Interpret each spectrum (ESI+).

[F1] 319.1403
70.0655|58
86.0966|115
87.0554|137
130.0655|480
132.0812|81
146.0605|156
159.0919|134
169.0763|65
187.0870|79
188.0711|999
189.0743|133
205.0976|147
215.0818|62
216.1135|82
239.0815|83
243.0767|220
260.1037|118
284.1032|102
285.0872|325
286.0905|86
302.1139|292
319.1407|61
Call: [M+H]+ of C15H18N4O4; probably Asn-Trp, NC(=O)CC(N)C(=O)NC(Cc1c[nH]c2ccccc12)C(=O)O or a near isomer. Likely class: Carboxylic acids and derivatives. (p = 0.73). Eluted at 1.7 min.
Structure candidates for C15H18N4O4 [M+H]+, most likely first: Asn-Trp, NC(=O)CC(N)C(=O)NC(Cc1c[nH]c2ccccc12)C(=O)O, p=73%; none of these, p=27%
Assigned peaks: 319.1407 = C15H19N4O4+ (precursor); 302.1139 = C15H16N3O4+ loss of NH3; 284.1032 = C15H14N3O3+ loss of H2O + NH3; 260.1037 = C13H14N3O3+ loss of C2H5NO; 243.0767 = C13H11N2O3+ loss of C2H8N2O; 239.0815 = C14H11N2O2+ loss of CH8N2O2; 216.1135 = C12H14N3O+; 215.0818 = C12H11N2O2+; 205.0976 = C11H13N2O2+; 188.0711 = C11H10NO2+; 187.0870 = C11H11N2O+; 169.0763 = C11H9N2+; 159.0919 = C10H11N2+; 146.0605 = C9H8NO+; 132.0812 = C9H10N+; 130.0655 = C9H8N+; 87.0554 = C3H7N2O+; 86.0966 = C5H12N+; 70.0655 = C4H8N+

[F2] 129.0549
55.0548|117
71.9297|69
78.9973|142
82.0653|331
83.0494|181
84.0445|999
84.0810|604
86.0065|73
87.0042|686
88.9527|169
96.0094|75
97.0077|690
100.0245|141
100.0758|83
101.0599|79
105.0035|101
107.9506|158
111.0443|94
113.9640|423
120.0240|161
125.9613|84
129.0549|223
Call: Losses from the precursor: CH2O2 to 83.0494, C2H2O3 to 55.0548. By mass alone: 111.0443 C6H7O2+, 101.0599 C5H9O2+, 84.0445 C4H6NO+, 83.0494 C5H7O+, 55.0548 C4H7+. Commonly read as 84.0445 (glutamate or glutamine fragment), though other structures fit. Formula: undetermined. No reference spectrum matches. Eluted at 1.8 min.

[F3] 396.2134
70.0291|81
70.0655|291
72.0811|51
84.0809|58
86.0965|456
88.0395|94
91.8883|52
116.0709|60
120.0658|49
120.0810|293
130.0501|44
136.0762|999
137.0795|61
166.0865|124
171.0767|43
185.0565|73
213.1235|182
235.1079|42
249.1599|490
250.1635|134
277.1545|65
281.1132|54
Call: [M+H]+ of C19H29N3O6; a weak lead is Tyr-Leu-Thr, CC(C)CC(NC(=O)C(N)Cc1ccc(O)cc1)C(=O)NC(C(=O)O)C(C)O or something close to it. (p = 0.52). Eluted at 1.7 min.
Assigned peaks: 281.1132 = C13H17N2O5+; 277.1545 = C15H21N2O3+; 249.1599 = C14H21N2O2+; 235.1079 = C12H15N2O3+; 213.1235 = C10H17N2O3+; 185.0565 = C7H9N2O4+; 171.0767 = C7H11N2O3+; 166.0865 = C9H12NO2+; 136.0762 = C8H10NO+; 130.0501 = C5H8NO3+; 120.0810 = C8H10N+; 120.0658 = C4H10NO3+; 116.0709 = C5H10NO2+; 88.0395 = C3H6NO2+; 86.0965 = C5H12N+; 84.0809 = C5H10N+; 72.0811 = C4H10N+; 70.0655 = C4H8N+; 70.0291 = C3H4NO+

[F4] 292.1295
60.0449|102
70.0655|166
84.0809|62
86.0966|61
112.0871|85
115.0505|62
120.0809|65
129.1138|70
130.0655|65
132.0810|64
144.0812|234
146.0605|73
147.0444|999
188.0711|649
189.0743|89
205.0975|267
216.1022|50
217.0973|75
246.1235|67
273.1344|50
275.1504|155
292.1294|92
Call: [M+H]+ of C14H17N3O4; probably NC(CO)C(=O)NC(Cc1c[nH]c2ccccc12)C(=O)O or a near isomer. Likely class: Carboxylic acids and derivatives. (p = 0.73). Eluted at 1.8 min.
Structure candidates for C14H17N3O4 [M+H]+, most likely first: NC(CO)C(=O)NC(Cc1c[nH]c2ccccc12)C(=O)O, p=73%; none of these, p=27%
Assigned peaks: 292.1294 = C14H18N3O4+ (precursor); 246.1235 = C13H16N3O2+ loss of CH2O2; 217.0973 = C12H13N2O2+ loss of C2H5NO2; 216.1022 = C13H14NO2+ loss of CH4N2O2; 205.0975 = C11H13N2O2+ loss of C3H5NO2; 188.0711 = C11H10NO2+; 147.0444 = C9H7O2+; 146.0605 = C9H8NO+; 144.0812 = C10H10N+; 132.0810 = C9H10N+; 130.0655 = C9H8N+; 120.0809 = C8H10N+; 115.0505 = C4H7N2O2+; 112.0871 = C5H10N3+; 86.0966 = C5H12N+; 84.0809 = C5H10N+; 70.0655 = C4H8N+; 60.0449 = C2H6NO+

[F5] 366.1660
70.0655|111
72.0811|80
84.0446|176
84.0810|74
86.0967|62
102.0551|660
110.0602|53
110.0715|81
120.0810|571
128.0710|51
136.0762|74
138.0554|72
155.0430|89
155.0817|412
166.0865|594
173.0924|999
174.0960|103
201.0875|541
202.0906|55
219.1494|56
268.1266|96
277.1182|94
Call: [M+H]+ of C17H23N3O6; a weak lead is Glu-Ala-Phe, CC(NC(=O)C(N)CCC(=O)O)C(=O)NC(Cc1ccccc1)C(=O)O or something close to it. (p = 0.53). Eluted at 1.8 min.
Structure candidates for C17H23N3O6 [M+H]+, most likely first: Glu-Ala-Phe, CC(NC(=O)C(N)CCC(=O)O)C(=O)NC(Cc1ccccc1)C(=O)O, p=19%; Ala-Glu-Phe, CC(N)C(=O)NC(CCC(=O)O)C(=O)NC(Cc1ccccc1)C(=O)O, p=9%; none of these, p=72%
Assigned peaks: 277.1182 = C14H17N2O4+ loss of C3H7NO2; 219.1494 = C13H19N2O+; 201.0875 = C8H13N2O4+; 173.0924 = C7H13N2O3+; 166.0865 = C9H12NO2+; 155.0817 = C7H11N2O2+; 138.0554 = C7H8NO2+; 136.0762 = C8H10NO+; 128.0710 = C6H10NO2+; 120.0810 = C8H10N+; 110.0715 = C5H8N3+; 110.0602 = C6H8NO+; 102.0551 = C4H8NO2+; 86.0967 = C5H12N+; 84.0810 = C5H10N+; 84.0446 = C4H6NO+; 72.0811 = C4H10N+; 70.0655 = C4H8N+

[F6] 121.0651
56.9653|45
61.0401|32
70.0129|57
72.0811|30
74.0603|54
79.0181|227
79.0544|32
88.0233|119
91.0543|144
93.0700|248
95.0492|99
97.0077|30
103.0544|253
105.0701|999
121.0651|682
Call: The ion is C8H9O+. Eluted at 1.9 min.

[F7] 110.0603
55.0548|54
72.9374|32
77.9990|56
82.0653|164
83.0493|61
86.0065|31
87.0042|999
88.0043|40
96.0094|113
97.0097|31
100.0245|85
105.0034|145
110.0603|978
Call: Best ion formula, uncertain: C6H8NO+. A better scan would help confirm this. Much of the strong signal is not assigned to this ion. Eluted at 1.7 min.

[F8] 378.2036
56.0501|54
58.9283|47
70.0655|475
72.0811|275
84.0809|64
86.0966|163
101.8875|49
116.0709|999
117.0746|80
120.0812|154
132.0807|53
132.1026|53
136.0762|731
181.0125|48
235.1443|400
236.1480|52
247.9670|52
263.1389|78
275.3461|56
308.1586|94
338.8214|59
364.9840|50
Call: [M+H]+ of C19H27N3O5; a weak lead is Tyr-Val-Pro, CC(C)C(NC(=O)C(N)Cc1ccc(O)cc1)C(=O)N1CCCC1C(=O)O or something close to it. Likely class: Carboxylic acids and derivatives. (p = 0.52). Eluted at 1.7 min.
Structure candidates for C19H27N3O5 [M+H]+, most likely first: Val-Tyr-Pro, CC(C)C(N)C(=O)NC(Cc1ccc(O)cc1)C(=O)N1CCCC1C(=O)O, p=27%; Tyr-Val-Pro, CC(C)C(NC(=O)C(N)Cc1ccc(O)cc1)C(=O)N1CCCC1C(=O)O, p=20%; none of these, p=53%
Assigned peaks: 263.1389 = C14H19N2O3+; 235.1443 = C13H19N2O2+; 136.0762 = C8H10NO+; 132.1026 = C6H14NO2+; 132.0807 = C9H10N+; 120.0812 = C8H10N+; 116.0709 = C5H10NO2+; 86.0966 = C5H12N+; 84.0809 = C5H10N+; 72.0811 = C4H10N+; 70.0655 = C4H8N+; 56.0501 = C3H6N+

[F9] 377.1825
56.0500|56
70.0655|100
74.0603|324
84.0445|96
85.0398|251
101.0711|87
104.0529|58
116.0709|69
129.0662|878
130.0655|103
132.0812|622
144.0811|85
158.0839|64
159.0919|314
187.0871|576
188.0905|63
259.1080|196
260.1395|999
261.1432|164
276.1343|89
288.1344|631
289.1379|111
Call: [M+H]+ of C18H24N4O5; a weak lead is CC(NC(=O)C(Cc1c[nH]c2ccccc12)NC(=O)C(N)C(C)O)C(=O)O or something close to it. (p = 0.56). Eluted at 2.0 min.
Structure candidates for C18H24N4O5 [M+H]+, most likely first: CC(NC(=O)C(Cc1c[nH]c2ccccc12)NC(=O)C(N)C(C)O)C(=O)O, p=56%; none of these, p=44%
Assigned peaks: 288.1344 = C15H18N3O3+ loss of C3H7NO2; 276.1343 = C14H18N3O3+; 260.1395 = C14H18N3O2+; 259.1080 = C14H15N2O3+; 187.0871 = C11H11N2O+; 159.0919 = C10H11N2+; 144.0811 = C10H10N+; 132.0812 = C9H10N+; 130.0655 = C9H8N+; 129.0662 = C5H9N2O2+; 116.0709 = C5H10NO2+; 101.0711 = C4H9N2O+; 85.0398 = C3H5N2O+; 84.0445 = C4H6NO+; 74.0603 = C3H8NO+; 70.0655 = C4H8N+; 56.0500 = C3H6N+

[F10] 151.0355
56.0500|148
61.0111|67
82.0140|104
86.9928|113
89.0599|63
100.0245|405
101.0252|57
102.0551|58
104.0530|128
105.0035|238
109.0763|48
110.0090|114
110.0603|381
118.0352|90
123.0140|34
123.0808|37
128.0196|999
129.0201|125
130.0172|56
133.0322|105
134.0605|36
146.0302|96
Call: Probably not a sample metabolite as such: magnesium adduct ion, MgC5H7N2O2+. A better scan would help confirm this. (p = 0.77). Eluted at 1.7 min.

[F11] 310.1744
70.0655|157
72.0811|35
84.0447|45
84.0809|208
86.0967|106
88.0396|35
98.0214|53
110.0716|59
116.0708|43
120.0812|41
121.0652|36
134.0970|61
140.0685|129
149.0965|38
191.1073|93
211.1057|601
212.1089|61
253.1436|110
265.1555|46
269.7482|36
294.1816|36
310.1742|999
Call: Likely formula C13H25N3O4 ([M+Na]+, ion C13H25N3NaO4+). A better scan would help confirm this. (p = 0.80). Eluted at 1.9 min.
Assigned peaks: 310.1742 = C13H25N3NaO4+ (precursor); 211.1057 = C8H16N2NaO3+ loss of C5H9NO; 191.1073 = C12H15O2+; 149.0965 = C10H13O+; 140.0685 = C5H11NNaO2+; 134.0970 = C9H12N+; 121.0652 = C8H9O+; 120.0812 = C8H10N+; 116.0708 = C5H10NO2+; 110.0716 = C5H8N3+; 98.0214 = C2H5NNaO2+; 88.0396 = C3H6NO2+; 86.0967 = C5H12N+; 84.0809 = C5H10N+; 84.0447 = C4H6NO+; 72.0811 = C4H10N+; 70.0655 = C4H8N+

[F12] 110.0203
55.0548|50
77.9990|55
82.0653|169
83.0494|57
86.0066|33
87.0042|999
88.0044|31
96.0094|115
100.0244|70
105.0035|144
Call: Probably not a sample metabolite as such: magnesium adduct ion, MgC2H4N3O+. (p = 0.91). Eluted at 1.7 min.

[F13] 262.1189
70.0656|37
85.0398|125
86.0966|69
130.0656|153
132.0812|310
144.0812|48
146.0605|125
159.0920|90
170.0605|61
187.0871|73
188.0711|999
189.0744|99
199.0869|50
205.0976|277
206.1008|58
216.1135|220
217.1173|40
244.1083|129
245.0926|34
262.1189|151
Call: [M+H]+ of C13H15N3O3; a weak lead is Glycyl-tryptophan, NCC(=O)NC(Cc1c[nH]c2ccccc12)C(=O)O or something close to it. Likely class: Carboxylic acids and derivatives. (p = 0.67). Eluted at 1.8 min.
Structure candidates for C13H15N3O3 [M+H]+, most likely first: Glycyl-tryptophan, NCC(=O)NC(Cc1c[nH]c2ccccc12)C(=O)O, p=67%; none of these, p=33%
Assigned peaks: 262.1189 = C13H16N3O3+ (precursor); 244.1083 = C13H14N3O2+ loss of H2O; 216.1135 = C12H14N3O+ loss of CH2O2; 205.0976 = C11H13N2O2+ loss of C2H3NO; 199.0869 = C12H11N2O+ loss of CH5NO2; 188.0711 = C11H10NO2+ loss of C2H6N2O; 187.0871 = C11H11N2O+ loss of C2H5NO2; 170.0605 = C11H8NO+ loss of C2H8N2O2; 159.0920 = C10H11N2+; 146.0605 = C9H8NO+; 144.0812 = C10H10N+; 132.0812 = C9H10N+; 130.0656 = C9H8N+; 86.0966 = C5H12N+; 85.0398 = C3H5N2O+

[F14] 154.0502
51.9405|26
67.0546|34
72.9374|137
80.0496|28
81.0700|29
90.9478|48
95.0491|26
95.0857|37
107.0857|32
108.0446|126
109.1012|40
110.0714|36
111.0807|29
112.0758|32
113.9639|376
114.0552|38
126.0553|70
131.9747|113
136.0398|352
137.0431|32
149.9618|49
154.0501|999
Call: Likely formula C7H7NO3 ([M+H]+, ion C7H8NO3+). Eluted at 1.9 min.

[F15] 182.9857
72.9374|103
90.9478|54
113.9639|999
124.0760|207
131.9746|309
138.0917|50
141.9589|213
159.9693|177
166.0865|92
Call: Reads as inorganic or metal-containing ion. (p = 0.80). Eluted at 1.7 min.

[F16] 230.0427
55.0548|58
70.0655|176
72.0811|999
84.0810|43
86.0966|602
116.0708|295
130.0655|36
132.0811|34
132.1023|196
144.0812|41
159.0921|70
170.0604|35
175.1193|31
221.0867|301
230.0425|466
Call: Best ion formula, uncertain: C10H9NNaO4+. This ion alone may not settle the call. Much of the strong signal is not assigned to this ion. Eluted at 2.0 min.

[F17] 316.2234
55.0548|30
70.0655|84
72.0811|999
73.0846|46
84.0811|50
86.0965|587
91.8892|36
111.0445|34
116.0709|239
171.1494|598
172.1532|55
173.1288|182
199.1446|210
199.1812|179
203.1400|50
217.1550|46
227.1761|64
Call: [M+H]+ of C15H29N3O4; a weak lead is CC(C)C(N)C(=O)NC(C(=O)NC(C(=O)O)C(C)C)C(C)C or something close to it. Likely class: Polypeptides. (p = 0.70). Eluted at 1.7 min.
Structure candidates for C15H29N3O4 [M+H]+, most likely first: CC(C)C(N)C(=O)NC(C(=O)NC(C(=O)O)C(C)C)C(C)C, p=70%; none of these, p=30%
Assigned peaks: 227.1761 = C12H23N2O2+ loss of C3H7NO2; 217.1550 = C10H21N2O3+ loss of C5H9NO; 203.1400 = C9H19N2O3+; 199.1812 = C11H23N2O+; 199.1446 = C10H19N2O2+; 173.1288 = C8H17N2O2+; 171.1494 = C9H19N2O+; 116.0709 = C5H10NO2+; 86.0965 = C5H12N+; 84.0811 = C5H10N+; 72.0811 = C4H10N+; 70.0655 = C4H8N+

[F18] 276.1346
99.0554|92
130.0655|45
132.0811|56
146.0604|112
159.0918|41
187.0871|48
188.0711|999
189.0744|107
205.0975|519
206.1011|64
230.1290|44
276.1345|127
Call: [M+H]+ of C14H17N3O3; probably Alanyl-tryptophan, CC(N)C(=O)NC(Cc1c[nH]c2ccccc12)C(=O)O or a near isomer. Likely class: Carboxylic acids and derivatives. (p = 0.74). Eluted at 1.8 min.
Structure candidates for C14H17N3O3 [M+H]+, most likely first: Alanyl-tryptophan, CC(N)C(=O)NC(Cc1c[nH]c2ccccc12)C(=O)O, p=74%; none of these, p=26%
Assigned peaks: 276.1345 = C14H18N3O3+ (precursor); 230.1290 = C13H16N3O+ loss of CH2O2; 205.0975 = C11H13N2O2+ loss of C3H5NO; 188.0711 = C11H10NO2+ loss of C3H8N2O; 187.0871 = C11H11N2O+ loss of C3H7NO2; 159.0918 = C10H11N2+; 146.0604 = C9H8NO+; 132.0811 = C9H10N+; 130.0655 = C9H8N+; 99.0554 = C4H7N2O+

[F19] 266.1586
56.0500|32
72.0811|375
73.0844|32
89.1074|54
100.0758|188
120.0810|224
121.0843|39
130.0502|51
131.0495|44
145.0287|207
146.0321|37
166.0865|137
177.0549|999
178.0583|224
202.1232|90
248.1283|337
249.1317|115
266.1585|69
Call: Likely formula C14H20N2O3 ([M+H]+, ion C14H21N2O3+). What was isolated is the M+1 isotope of that ion. (p = 0.86). Eluted at 1.9 min.

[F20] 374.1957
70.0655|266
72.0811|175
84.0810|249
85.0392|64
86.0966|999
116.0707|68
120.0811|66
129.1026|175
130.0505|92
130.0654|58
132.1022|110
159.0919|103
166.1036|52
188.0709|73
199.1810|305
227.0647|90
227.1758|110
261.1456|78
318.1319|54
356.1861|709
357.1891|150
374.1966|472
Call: Losses from the precursor: H2O to 356.1861. By mass alone: 159.0919 C10H11N2+, 132.1022 C6H14NO2+, 130.0654 C9H8N+, 130.0505 C5H8NO3+, 129.1026 C6H13N2O+, 120.0811 C8H10N+, 116.0707 C5H10NO2+, 86.0966 C5H12N+, 84.0810 C5H10N+, 72.0811 C4H10N+, 70.0655 C4H8N+. Commonly read as 86.0966 (leucine or isoleucine immonium), 84.0810 (lysine or pipecolate immonium), 70.0655 (proline immonium), though other structures fit. Formula: undetermined. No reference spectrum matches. Eluted at 1.7 min.

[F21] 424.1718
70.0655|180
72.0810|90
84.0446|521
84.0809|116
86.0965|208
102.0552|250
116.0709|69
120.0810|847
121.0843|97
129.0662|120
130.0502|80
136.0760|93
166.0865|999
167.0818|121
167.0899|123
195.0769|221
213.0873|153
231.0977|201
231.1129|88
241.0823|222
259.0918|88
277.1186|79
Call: [M+H]+ of C19H25N3O8; a weak lead is Glu-Glu-Phe, NC(CCC(=O)O)C(=O)NC(CCC(=O)O)C(=O)NC(Cc1ccccc1)C(=O)O or something close to it. Likely class: Polypeptides. (p = 0.66). Eluted at 1.9 min.
Structure candidates for C19H25N3O8 [M+H]+, most likely first: Glu-Glu-Phe, NC(CCC(=O)O)C(=O)NC(CCC(=O)O)C(=O)NC(Cc1ccccc1)C(=O)O, p=66%; none of these, p=34%
Assigned peaks: 277.1186 = C14H17N2O4+; 241.0823 = C10H13N2O5+; 231.1129 = C13H15N2O2+; 231.0977 = C9H15N2O5+; 213.0873 = C9H13N2O4+; 195.0769 = C9H11N2O3+; 167.0818 = C8H11N2O2+; 166.0865 = C9H12NO2+; 136.0760 = C8H10NO+; 130.0502 = C5H8NO3+; 129.0662 = C5H9N2O2+; 120.0810 = C8H10N+; 116.0709 = C5H10NO2+; 102.0552 = C4H8NO2+; 86.0965 = C5H12N+; 84.0809 = C5H10N+; 84.0446 = C4H6NO+; 72.0810 = C4H10N+; 70.0655 = C4H8N+

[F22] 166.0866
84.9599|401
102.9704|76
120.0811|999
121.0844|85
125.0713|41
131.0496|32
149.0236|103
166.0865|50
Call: [M+H]+ of C9H11NO2, probably Phenylalanine, NC(Cc1ccccc1)C(=O)O. Likely class: Carboxylic acids and derivatives. (p = 0.88). Eluted at 1.8 min.
Structure candidates for C9H11NO2 [M+H]+, most likely first: Phenylalanine, NC(Cc1ccccc1)C(=O)O, p=88%; none of these, p=12%
Assigned peaks: 166.0865 = C9H12NO2+ (precursor); 120.0811 = C8H10N+ phenylalanine immonium

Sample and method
Source: Homo sapiens
MS platform: Q Exactive
Preparation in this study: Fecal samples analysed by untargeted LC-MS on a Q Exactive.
Material: feces
Clinical group: inflammatory bowel disease
Study: IBD Stool Samples Metabolomics
